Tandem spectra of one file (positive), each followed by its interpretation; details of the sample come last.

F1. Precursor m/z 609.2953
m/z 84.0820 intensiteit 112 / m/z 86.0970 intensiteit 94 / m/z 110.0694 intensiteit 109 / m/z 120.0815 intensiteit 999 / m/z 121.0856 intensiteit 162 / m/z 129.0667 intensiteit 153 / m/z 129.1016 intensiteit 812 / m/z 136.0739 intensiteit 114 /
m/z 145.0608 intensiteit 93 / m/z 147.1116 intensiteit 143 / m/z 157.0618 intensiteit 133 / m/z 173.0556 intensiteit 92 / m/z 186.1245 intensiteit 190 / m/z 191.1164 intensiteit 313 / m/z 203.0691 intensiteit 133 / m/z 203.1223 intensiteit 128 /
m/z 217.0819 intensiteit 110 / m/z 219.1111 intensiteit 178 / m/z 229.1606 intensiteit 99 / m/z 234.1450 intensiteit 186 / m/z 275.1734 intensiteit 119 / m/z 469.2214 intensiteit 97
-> Low-mass fragments fit 86.0970 C5H12N+, 84.0820 C5H10N+. tR 4.1 min.

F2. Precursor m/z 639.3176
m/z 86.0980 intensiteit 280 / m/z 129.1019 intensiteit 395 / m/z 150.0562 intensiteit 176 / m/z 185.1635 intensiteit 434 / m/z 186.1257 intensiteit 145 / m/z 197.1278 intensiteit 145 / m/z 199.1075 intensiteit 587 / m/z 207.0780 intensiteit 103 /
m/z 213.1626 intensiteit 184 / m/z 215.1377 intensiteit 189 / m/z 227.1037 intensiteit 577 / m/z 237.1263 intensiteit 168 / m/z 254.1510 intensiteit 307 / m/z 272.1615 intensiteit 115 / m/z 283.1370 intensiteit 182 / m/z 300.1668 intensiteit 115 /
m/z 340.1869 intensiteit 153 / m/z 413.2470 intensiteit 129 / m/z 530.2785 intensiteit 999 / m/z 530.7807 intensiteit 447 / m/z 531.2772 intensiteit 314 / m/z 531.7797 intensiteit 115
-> Low-mass fragments fit 86.0980 C5H12N+. Possible markers: 86.0980 (leucine or isoleucine immonium). tR 4.1 min.

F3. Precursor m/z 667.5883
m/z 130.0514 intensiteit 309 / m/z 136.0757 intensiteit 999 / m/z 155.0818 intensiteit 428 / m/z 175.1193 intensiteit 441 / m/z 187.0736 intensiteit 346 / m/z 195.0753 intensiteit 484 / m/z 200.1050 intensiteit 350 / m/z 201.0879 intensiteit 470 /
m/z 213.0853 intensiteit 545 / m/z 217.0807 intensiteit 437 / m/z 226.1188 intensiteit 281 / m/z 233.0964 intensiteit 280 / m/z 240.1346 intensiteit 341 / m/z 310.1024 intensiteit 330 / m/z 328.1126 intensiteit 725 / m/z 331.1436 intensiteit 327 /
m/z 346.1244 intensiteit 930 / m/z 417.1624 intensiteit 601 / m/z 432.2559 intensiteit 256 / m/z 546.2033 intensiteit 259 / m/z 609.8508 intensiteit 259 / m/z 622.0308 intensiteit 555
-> No confident match or formula. tR 4.0 min.

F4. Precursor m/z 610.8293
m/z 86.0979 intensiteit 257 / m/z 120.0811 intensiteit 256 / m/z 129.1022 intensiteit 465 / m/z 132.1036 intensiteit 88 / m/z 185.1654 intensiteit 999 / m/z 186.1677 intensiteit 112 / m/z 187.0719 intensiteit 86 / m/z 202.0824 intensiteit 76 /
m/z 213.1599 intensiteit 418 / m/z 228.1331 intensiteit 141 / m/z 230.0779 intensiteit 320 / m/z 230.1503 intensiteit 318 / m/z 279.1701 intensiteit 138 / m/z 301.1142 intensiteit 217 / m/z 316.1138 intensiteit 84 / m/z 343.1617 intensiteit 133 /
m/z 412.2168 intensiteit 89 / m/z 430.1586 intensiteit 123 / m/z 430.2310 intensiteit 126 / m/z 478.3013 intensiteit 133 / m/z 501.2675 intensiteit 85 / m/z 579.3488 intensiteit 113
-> Low-mass fragments fit 86.0979 C5H12N+. Possible markers: 86.0979 (leucine or isoleucine immonium). tR 4.0 min.

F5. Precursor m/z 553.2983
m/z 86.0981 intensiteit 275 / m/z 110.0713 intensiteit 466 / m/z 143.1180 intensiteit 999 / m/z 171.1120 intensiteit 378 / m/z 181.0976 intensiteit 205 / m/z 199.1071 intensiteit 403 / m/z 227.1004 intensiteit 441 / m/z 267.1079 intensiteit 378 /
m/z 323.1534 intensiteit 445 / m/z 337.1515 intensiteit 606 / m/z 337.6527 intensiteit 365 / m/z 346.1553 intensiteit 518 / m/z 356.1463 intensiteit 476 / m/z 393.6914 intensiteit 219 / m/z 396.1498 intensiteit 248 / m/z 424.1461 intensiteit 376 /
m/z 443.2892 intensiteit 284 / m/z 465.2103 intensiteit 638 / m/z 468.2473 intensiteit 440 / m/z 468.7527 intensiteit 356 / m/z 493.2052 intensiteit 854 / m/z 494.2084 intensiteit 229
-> Low-mass fragments fit 86.0981 C5H12N+. Possible markers: 86.0981 (leucine or isoleucine immonium). tR 3.8 min.

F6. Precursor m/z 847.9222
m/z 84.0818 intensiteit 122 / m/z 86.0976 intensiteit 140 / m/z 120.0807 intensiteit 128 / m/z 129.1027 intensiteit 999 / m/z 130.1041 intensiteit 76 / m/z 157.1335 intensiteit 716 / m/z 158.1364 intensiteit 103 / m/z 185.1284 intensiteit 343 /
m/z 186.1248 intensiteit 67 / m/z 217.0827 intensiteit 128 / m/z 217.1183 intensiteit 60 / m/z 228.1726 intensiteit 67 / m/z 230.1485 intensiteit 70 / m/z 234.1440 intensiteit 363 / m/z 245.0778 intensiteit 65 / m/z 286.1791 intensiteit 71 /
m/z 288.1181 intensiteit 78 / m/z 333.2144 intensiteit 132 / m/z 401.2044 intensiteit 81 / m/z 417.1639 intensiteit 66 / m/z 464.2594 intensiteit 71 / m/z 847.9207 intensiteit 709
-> Low-mass fragments fit 86.0976 C5H12N+, 84.0818 C5H10N+. tR 4.2 min.

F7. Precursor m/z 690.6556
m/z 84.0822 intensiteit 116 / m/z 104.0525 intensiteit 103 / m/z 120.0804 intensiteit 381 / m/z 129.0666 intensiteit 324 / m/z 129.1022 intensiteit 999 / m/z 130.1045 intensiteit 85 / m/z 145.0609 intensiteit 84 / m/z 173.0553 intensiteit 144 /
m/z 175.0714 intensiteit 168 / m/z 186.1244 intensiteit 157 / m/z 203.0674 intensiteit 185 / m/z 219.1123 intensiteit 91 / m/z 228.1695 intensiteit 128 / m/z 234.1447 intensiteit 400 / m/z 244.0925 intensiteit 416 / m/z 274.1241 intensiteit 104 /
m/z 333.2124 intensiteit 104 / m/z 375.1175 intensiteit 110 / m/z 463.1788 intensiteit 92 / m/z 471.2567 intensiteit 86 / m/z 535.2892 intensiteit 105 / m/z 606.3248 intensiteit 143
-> Low-mass fragments fit 173.0553 C6H9N2O4+, 84.0822 C5H10N+. tR 4.1 min.

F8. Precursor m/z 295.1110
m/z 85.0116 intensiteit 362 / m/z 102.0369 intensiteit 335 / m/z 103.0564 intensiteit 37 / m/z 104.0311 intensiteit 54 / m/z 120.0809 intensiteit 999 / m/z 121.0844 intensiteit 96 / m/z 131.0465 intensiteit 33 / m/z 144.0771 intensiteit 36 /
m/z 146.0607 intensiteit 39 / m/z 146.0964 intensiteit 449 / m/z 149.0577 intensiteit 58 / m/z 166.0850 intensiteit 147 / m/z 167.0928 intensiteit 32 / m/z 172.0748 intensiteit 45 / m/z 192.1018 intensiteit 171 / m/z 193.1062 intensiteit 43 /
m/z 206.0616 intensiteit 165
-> Likely formula C14H18N2O3S ([M+H]+, ion C14H19N2O3S+). tR 3.8 min.
Peaks: m/z 192.1018 C11H14NO2+ (C3H5NOS lost) | m/z 146.0964 C10H12N+ (C4H7NO3S lost) | m/z 120.0809 C8H10N+ (C6H9NO3S lost) | m/z 102.0369 C4H8NS+ (C10H11NO3 lost) | m/z 85.0116 C4H5S+
Chance of each structure for C14H18N2O3S [M+H]+: CC1NC(C(=O)NC(Cc2ccccc2)C(=O)O)CS1, p=20% | none of these, p=80%

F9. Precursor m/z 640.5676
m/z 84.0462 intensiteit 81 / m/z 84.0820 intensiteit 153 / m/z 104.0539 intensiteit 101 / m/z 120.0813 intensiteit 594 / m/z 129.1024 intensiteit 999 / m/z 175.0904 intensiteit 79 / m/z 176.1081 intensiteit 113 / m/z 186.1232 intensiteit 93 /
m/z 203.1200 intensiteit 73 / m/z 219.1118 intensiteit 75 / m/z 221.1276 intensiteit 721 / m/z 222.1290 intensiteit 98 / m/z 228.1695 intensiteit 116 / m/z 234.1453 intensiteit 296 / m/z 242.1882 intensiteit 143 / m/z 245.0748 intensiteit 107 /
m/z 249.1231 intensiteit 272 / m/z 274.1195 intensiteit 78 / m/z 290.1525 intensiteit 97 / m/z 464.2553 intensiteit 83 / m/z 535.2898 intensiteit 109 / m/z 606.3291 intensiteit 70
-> Low-mass fragments fit 84.0820 C5H10N+, 84.0462 C4H6NO+. Possible markers: 84.0820 (lysine or pipecolate immonium). tR 4.2 min.

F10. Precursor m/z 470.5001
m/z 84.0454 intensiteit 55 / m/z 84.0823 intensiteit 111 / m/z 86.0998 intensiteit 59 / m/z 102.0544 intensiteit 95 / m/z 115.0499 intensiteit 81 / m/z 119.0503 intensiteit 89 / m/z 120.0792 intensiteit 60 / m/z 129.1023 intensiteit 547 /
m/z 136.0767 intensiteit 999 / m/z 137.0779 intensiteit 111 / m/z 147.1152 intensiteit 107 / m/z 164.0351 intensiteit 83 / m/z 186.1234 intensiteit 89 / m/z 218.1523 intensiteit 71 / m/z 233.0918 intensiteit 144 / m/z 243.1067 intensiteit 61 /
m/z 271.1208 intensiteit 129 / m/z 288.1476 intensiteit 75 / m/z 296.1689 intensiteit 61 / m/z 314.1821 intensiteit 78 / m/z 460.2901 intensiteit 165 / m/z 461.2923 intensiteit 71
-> Low-mass fragments fit 102.0544 C4H8NO2+, 84.0823 C5H10N+. tR 4.0 min.

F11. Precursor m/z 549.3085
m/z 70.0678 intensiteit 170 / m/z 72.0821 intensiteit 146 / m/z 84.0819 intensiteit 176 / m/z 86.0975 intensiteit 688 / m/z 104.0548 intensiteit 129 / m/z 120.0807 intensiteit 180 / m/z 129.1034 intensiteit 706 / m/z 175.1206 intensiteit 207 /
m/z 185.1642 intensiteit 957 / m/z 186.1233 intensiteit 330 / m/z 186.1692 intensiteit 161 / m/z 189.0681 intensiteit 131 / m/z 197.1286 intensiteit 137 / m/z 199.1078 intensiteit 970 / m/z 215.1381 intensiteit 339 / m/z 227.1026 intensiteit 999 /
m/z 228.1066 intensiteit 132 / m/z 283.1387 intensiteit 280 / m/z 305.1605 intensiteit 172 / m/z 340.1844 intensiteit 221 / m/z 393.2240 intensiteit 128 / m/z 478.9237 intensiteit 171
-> Low-mass fragments fit 86.0975 C5H12N+, 84.0819 C5H10N+, 72.0821 C4H10N+. Possible markers: 86.0975 (leucine or isoleucine immonium), 84.0819 (lysine or pipecolate immonium). tR 4.1 min.

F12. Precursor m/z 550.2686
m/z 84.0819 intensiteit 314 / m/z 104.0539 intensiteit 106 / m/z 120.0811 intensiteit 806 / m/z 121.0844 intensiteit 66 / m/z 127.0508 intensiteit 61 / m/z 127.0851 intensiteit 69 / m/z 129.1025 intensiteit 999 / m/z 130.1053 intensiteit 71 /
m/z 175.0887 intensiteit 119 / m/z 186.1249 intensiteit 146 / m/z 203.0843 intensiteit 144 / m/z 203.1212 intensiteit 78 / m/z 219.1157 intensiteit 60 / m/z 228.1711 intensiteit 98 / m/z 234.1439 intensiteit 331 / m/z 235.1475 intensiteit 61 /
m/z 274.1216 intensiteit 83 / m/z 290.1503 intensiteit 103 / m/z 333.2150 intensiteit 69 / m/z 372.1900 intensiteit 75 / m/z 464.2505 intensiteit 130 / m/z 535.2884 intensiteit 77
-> Low-mass fragments fit 84.0819 C5H10N+. Possible markers: 84.0819 (lysine or pipecolate immonium). tR 4.0 min.

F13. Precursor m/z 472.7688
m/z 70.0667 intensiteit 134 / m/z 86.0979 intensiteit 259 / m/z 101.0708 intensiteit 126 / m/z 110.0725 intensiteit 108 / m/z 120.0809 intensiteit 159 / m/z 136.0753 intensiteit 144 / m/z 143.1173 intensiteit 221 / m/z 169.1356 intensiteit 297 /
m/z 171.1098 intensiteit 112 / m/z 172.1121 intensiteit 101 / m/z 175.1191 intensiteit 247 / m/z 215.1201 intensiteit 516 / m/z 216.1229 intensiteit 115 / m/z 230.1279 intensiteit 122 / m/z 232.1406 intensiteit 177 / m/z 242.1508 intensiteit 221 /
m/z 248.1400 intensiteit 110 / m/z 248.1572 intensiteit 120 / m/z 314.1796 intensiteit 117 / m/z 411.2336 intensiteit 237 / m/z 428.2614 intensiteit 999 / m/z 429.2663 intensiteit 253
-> Low-mass fragments fit 101.0708 C4H9N2O+, 86.0979 C5H12N+, 70.0667 C4H8N+. Possible markers: 86.0979 (leucine or isoleucine immonium). tR 3.9 min.

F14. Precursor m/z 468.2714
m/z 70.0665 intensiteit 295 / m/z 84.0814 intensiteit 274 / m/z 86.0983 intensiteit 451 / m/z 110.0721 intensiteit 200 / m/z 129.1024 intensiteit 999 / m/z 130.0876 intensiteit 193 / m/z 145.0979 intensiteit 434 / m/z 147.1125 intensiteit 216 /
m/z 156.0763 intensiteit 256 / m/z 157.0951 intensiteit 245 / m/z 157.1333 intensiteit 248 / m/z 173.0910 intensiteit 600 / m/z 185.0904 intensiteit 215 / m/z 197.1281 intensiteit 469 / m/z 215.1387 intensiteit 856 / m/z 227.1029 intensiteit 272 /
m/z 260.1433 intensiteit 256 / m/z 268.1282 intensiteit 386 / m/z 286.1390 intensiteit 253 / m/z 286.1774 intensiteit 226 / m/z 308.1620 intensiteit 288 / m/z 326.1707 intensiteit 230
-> Low-mass fragments fit 147.1125 C6H15N2O2+, 86.0983 C5H12N+, 84.0814 C5H10N+, 70.0665 C4H8N+. Possible markers: 86.0983 (leucine or isoleucine immonium), 84.0814 (lysine or pipecolate immonium), 70.0665 (proline immonium). tR 3.8 min.

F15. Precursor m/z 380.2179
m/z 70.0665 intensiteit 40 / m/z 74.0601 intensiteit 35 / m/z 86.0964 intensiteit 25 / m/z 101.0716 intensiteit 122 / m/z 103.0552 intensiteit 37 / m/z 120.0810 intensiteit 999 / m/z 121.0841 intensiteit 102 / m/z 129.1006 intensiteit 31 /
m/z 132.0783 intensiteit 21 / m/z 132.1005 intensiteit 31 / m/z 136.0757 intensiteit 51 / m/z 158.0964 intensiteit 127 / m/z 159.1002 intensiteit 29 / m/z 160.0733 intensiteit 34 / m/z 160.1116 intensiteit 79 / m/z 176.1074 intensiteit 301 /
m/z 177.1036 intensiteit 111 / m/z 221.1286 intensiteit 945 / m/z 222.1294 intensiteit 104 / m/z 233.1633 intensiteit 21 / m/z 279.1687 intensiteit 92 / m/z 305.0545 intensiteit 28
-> Tentatively Thr-Phe-Leu, CC(C)CC(NC(=O)C(Cc1ccccc1)NC(=O)C(N)C(C)O)C(=O)O or a related isomer (C19H29N3O5, [M+H]+). tR 3.8 min.
Peaks: m/z 221.1286 C12H17N2O2+ (C7H13NO3 lost) | m/z 177.1036 C10H13N2O+ | m/z 176.1074 C11H14NO+ | m/z 160.1116 C11H14N+ | m/z 158.0964 C11H12N+ | m/z 136.0757 C8H10NO+ | m/z 120.0810 C8H10N+ | m/z 101.0716 C4H9N2O+
Chance of each structure for C19H29N3O5 [M+H]+: Thr-Phe-Leu, CC(C)CC(NC(=O)C(Cc1ccccc1)NC(=O)C(N)C(C)O)C(=O)O, p=22% | Thr-Phe-Ile, CCC(C)C(NC(=O)C(Cc1ccccc1)NC(=O)C(N)C(C)O)C(=O)O, p=9% | none of these, p=69%

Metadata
Source given for the study: food metagenome
Instrument: maXis
Material: utaka (fish)
Food type: Fish_NS_as_to_type_raw
Extract: ethanol
Method: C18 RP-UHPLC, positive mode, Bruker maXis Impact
Setting: food
Title: GFOP - Food subset - Ion Identity Networking
Keywords: GFOP, Food, FoodOmics, untargeted metabolomics
